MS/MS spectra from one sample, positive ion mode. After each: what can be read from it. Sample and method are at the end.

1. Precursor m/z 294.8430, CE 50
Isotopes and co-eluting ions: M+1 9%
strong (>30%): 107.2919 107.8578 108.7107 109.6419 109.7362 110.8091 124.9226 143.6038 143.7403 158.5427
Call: Likely inorganic or metal-containing ion. This scan alone may not settle the call. Estimated probability 0.78. Retention 453 s.

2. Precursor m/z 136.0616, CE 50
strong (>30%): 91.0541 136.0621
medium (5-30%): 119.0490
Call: Ion formula C5H6N5+; adduct and structure open. The spectrum may be mixed. Retention 453 s.

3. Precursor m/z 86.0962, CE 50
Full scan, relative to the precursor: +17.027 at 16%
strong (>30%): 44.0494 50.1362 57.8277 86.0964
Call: C5H12N+; most likely C5H11N as [M+H]+. No structure assigned. This scan alone may not settle the call. Estimated probability 0.82. Retention 454 s.
Fragment ions: 44.0494 C2H6N+ (C3H6 lost); 86.0964 C5H12N+ precursor
Ranked candidates: Piperidine, C1CCNCC1 as [M+H]+, p=28%; 4-aminopentan-2-ol, CC(N)CC(C)O as [M+H-H2O]+, p=5%; 3-methylbutan-1-imine, CC(C)CC=N as [M+H]+, p=3%; other, p=64%

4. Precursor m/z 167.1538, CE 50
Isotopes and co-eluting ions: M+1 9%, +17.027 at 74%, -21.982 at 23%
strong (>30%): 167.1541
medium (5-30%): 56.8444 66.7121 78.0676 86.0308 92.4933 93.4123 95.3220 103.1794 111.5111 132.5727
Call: Best ion formula, uncertain: C10H19N2+. This ion alone may not settle the call. Much of the strong signal is not assigned to this ion. Retention 454 s.

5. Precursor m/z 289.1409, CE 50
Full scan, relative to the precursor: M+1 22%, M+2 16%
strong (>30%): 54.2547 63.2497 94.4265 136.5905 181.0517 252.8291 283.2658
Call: Best ion formula, uncertain: C12H26KO5+. This ion alone may not settle the call. Much of the strong signal is not assigned to this ion. Retention 454 s.

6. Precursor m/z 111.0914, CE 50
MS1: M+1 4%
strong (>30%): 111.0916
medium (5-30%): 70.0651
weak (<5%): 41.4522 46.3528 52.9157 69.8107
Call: Ion formula C6H11N2+; adduct and structure open. This scan alone may not settle the call. Estimated probability 0.97. Retention 454 s.
Fragment ions: 70.0651 C4H8N+ (C2H3N lost); 111.0916 C6H11N2+ precursor

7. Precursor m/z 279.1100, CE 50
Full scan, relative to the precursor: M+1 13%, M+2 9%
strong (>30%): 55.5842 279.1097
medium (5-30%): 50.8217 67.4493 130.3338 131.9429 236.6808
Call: Ion formula C12H20KN2O3+; adduct and structure open. This ion alone may not settle the call. Much of the strong signal is not assigned to this ion. Retention 454 s.

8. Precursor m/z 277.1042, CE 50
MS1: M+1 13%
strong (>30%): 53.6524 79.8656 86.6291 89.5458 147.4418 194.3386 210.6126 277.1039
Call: Ion formula C10H22KO6+; adduct and structure open. This ion alone may not settle the call. Much of the strong signal is not assigned to this ion. Retention 454 s.

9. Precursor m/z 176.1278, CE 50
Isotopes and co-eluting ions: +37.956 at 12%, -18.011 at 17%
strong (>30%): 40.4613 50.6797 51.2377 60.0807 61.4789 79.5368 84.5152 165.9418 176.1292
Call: Ion formula C8H18NO3+; adduct and structure open. This scan alone may not settle the call. Much of the strong signal is not assigned to this ion. Retention 454 s.

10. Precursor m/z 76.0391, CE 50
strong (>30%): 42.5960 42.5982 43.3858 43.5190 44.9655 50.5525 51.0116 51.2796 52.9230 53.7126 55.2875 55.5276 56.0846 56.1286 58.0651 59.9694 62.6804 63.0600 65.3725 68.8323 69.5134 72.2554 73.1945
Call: Best ion formula, uncertain: C2H6NO2+. Much of the strong signal is not assigned to this ion. Retention 454 s.

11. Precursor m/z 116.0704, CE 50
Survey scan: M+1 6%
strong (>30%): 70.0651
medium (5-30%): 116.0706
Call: Proline, O=C(O)C1CCCN1; C5H9NO2, [M+H]+. No standard was run. Class: Carboxylic acids and derivatives. Estimated probability 0.96. Retention 455 s.
Fragment ions: 70.0651 C4H8N+ pyrrolinium (proline/pyrrolidine immonium); 116.0706 C5H10NO2+ precursor
Ranked candidates for C5H9NO2 [M+H]+: Proline, O=C(O)C1CCCN1, p=96%; other, p=4%

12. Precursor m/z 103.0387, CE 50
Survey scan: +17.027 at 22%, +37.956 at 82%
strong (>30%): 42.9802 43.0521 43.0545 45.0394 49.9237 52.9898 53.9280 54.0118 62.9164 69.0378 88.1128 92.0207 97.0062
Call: Ion formula C4H7O3+; adduct and structure open. May be an in-source fragment. Much of the strong signal is not assigned to this ion. Retention 455 s.

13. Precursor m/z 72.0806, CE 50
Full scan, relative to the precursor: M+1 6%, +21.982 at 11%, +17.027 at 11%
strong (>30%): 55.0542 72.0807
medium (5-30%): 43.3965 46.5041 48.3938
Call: Ion formula C4H10N+; adduct and structure open. This scan alone may not settle the call. Estimated probability 0.98. Retention 455 s.
Fragment ions: 55.0542 C4H7+ (NH3 lost); 72.0807 C4H10N+ precursor

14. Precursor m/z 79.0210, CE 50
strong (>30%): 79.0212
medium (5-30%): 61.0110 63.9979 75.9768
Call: C2H7OS+; most likely C2H6OS as [M+H]+. No structure assigned. Estimated probability 0.83. Retention 455 s.
Fragment ions: 61.0110 C2H5S+ (H2O lost); 79.0212 C2H7OS+ precursor
Ranked candidates for C2H6OS [M+H]+: Dimethyl sulfoxide, C[S+](C)[O-], p=37%; 2-Mercaptoethanol, OCCS, p=12%; 1-sulfanylethanol, CC(O)S, p=11%; other, p=40%

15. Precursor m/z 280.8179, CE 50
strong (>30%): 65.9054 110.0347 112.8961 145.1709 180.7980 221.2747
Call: Likely inorganic or metal-containing ion. This scan alone may not settle the call. Estimated probability 0.78. Retention 455 s.

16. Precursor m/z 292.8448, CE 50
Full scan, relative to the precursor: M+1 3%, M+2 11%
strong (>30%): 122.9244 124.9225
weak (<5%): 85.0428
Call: Likely inorganic or metal-containing ion. This scan alone may not settle the call. Estimated probability 0.78. Retention 456 s.

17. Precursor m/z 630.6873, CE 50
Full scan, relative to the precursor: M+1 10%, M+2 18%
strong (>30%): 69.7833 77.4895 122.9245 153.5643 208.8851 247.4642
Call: Likely inorganic or metal-containing ion. This scan alone may not settle the call. Estimated probability 0.78. Retention 456 s.

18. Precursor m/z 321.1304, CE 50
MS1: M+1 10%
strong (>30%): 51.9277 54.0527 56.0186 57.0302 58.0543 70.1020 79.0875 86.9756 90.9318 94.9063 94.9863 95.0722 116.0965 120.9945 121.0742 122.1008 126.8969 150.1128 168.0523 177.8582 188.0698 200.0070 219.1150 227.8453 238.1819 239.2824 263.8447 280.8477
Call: Best ion formula, uncertain: C12H26KO7+. This ion alone may not settle the call. Much of the strong signal is not assigned to this ion. Retention 456 s.

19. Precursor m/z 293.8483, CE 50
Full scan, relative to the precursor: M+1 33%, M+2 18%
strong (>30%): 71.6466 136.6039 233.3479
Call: Likely inorganic or metal-containing ion. This scan alone may not settle the call. Estimated probability 0.78. Retention 457 s.

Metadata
Instrument: Thermo Orbitrap Exploris 240
Run type: pooled QC
Run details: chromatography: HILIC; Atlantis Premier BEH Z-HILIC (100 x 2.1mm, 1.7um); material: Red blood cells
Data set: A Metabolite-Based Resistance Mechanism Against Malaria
